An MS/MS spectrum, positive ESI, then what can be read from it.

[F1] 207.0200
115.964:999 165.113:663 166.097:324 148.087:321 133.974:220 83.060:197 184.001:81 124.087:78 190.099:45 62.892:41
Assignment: Reads as inorganic or metal-containing ion. This scan alone may not settle the call. Elutes at 704 s.

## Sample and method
Organism or sample type: Mus musculus
Instrument: Q Exactive
Sample metadata: extract: methanol-water (1:1); treatment: MV; latitude and longitude as deposited: 42.06 N, 87.67 W; time: post stress; strain: C57BL/6N; sleep: sleep deprivation; method: C18 reverse phase, positive mode, Q Exactive; material: stool
Project: ONR Primary - Stool
